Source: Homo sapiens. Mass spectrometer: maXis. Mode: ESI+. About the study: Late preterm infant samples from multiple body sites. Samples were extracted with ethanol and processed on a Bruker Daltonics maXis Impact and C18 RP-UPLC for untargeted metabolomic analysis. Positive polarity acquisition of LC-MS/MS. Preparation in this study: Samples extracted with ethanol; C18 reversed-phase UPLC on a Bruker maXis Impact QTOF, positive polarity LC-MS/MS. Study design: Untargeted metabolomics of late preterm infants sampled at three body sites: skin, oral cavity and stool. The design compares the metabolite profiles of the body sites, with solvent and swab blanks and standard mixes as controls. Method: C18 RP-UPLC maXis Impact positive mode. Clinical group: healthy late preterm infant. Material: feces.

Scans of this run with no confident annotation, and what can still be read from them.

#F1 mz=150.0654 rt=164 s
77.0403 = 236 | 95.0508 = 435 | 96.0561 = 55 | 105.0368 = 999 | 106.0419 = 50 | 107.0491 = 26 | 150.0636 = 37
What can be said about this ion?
Best ion formula, uncertain: C7H8N3O+. A better scan would help confirm this. Much of the strong signal is not assigned to this ion.

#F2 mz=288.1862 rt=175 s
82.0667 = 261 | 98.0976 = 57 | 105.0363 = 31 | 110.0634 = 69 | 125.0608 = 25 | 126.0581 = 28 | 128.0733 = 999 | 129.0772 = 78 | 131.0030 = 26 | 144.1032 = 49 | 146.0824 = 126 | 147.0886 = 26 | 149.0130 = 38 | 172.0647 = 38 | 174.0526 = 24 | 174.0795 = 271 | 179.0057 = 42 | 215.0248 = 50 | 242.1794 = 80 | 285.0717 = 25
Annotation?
Small ions: 98.0976 C6H12N+, 82.0667 C5H8N+.

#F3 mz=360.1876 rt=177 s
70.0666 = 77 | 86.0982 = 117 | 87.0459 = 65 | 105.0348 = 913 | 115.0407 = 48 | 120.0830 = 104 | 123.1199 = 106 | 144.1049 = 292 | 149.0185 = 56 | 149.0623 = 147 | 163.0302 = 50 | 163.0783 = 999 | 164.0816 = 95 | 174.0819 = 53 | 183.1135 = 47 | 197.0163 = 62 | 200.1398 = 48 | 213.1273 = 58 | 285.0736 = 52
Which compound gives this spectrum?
Small ions: 86.0982 C5H12N+, 70.0666 C4H8N+.

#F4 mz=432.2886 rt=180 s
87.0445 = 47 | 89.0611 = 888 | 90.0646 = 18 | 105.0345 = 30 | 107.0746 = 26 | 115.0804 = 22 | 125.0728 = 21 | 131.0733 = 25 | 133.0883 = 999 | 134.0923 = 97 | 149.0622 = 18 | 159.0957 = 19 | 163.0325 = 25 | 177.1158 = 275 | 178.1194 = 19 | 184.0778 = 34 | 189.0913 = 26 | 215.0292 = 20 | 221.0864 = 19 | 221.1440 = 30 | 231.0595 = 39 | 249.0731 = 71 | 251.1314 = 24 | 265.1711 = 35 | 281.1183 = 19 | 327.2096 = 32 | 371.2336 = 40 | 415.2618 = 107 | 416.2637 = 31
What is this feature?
Precursor loses NH3 to 415.2618. Best ion formula, uncertain: C24H38N3O4+. A better scan would help confirm this.

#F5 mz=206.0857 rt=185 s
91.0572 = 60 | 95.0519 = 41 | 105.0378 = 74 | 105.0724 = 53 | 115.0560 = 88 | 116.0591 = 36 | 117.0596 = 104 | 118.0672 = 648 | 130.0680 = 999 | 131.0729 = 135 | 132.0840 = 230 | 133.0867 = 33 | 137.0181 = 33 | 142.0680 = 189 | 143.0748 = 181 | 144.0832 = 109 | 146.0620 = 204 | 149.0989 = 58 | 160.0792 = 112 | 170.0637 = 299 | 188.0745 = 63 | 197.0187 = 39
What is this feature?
Precursor loses 2 H2O to 170.0637, CH2O2 to 160.0792, CH2O2 + H2O to 142.0680, C2H2O3 to 132.0840. Tentative formulas, best first: C8H16NO3S+ (score 0.88, explains 84%). The first would be C8H15NO3S as [M+H]+.

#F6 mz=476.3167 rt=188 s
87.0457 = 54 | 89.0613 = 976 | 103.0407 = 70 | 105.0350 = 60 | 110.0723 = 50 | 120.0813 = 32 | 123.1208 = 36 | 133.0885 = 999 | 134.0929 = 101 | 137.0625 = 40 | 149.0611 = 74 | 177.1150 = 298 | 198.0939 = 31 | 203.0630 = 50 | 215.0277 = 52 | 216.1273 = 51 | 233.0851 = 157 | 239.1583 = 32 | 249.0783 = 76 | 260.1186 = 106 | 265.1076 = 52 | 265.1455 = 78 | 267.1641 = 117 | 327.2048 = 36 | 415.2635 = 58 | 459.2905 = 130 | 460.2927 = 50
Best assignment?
Precursor loses NH3 to 459.2905. Small ions: 89.0613 C4H9O2+, 87.0457 C4H7O2+. Commonly read as 89.0613 (polyethylene glycol unit), though other structures fit. Tentative formulas, best first: C24H47NO6P+ (score 0.31, explains 95%).

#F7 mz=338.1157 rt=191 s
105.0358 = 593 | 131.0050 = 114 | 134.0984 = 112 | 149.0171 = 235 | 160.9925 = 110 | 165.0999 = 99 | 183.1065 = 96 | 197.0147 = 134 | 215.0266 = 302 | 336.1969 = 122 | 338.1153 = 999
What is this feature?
Tentative formulas, best first: C15H20N3O4S+ (score 0.14, explains 92%).

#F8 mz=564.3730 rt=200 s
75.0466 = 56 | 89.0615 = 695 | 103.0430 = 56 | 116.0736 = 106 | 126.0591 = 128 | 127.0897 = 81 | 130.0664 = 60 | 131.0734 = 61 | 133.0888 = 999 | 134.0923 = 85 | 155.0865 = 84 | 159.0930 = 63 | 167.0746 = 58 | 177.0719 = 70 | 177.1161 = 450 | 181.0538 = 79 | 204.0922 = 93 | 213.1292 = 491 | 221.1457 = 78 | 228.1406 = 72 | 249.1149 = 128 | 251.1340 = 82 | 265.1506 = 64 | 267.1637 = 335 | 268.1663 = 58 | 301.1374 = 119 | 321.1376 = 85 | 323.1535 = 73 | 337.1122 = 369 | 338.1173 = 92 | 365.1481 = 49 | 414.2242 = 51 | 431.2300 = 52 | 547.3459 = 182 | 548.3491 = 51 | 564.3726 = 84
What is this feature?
Precursor loses NH3 to 547.3459. Small ions: 89.0615 C4H9O2+. Commonly read as 89.0615 (polyethylene glycol unit), though other structures fit.

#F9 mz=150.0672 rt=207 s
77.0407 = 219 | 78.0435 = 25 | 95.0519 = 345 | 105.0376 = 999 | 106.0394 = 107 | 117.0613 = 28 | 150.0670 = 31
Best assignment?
C7H8N3O+; most likely C7H7N3O as [M+H]+. No structure assigned. Much of the strong signal is not assigned to this ion.

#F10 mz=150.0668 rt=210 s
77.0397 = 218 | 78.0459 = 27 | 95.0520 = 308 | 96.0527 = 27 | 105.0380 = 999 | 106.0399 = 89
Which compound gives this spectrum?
C7H8N3O+; most likely C7H7N3O as [M+H]+. No structure assigned. Much of the strong signal is not assigned to this ion.

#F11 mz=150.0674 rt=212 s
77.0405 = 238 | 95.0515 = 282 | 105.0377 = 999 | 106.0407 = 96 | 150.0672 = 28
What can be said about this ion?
C7H8N3O+; most likely C7H7N3O as [M+H]+. No structure assigned. Much of the strong signal is not assigned to this ion.

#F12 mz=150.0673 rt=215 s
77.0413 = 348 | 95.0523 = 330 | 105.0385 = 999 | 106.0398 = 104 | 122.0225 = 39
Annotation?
C7H8N3O+; most likely C7H7N3O as [M+H]+. No structure assigned. Much of the strong signal is not assigned to this ion.

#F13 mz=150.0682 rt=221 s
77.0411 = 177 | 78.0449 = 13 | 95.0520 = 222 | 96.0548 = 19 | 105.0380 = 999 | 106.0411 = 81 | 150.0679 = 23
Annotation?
Best ion formula, uncertain: C7H8N3O+. A better scan would help confirm this. Much of the strong signal is not assigned to this ion.

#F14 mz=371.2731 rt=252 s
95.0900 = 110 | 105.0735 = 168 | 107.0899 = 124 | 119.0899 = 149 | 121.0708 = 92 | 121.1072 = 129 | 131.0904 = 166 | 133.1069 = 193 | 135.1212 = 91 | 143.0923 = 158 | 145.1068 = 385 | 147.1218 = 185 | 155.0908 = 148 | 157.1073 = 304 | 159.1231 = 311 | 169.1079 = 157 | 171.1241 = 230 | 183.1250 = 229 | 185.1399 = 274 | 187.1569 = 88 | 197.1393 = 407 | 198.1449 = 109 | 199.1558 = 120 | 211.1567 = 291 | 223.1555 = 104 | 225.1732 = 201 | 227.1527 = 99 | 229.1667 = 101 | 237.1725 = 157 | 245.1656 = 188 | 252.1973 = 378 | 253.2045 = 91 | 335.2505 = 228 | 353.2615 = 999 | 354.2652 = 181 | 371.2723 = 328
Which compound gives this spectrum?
Precursor loses H2O to 353.2615, 2 H2O to 335.2505.

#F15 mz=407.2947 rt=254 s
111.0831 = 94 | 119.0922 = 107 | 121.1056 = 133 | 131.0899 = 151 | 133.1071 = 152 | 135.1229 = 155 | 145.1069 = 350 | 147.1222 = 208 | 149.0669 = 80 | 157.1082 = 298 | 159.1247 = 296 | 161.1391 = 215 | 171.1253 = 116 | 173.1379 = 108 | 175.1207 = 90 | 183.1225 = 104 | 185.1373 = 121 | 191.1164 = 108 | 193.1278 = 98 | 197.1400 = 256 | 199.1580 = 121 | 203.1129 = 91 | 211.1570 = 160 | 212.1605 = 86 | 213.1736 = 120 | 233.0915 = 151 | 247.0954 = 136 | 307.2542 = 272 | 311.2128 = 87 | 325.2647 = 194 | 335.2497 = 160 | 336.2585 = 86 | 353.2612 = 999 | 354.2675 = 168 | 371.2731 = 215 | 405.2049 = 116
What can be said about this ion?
Precursor loses 2 H2O to 371.2731, 3 H2O to 353.2612. Small ions: 161.1391 C6H17N4O+.

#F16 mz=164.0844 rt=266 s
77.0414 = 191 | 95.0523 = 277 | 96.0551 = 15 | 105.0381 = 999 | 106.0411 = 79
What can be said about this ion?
Tentative formulas, best first: C5H14N3OS+ (score 0.09, explains 66%).
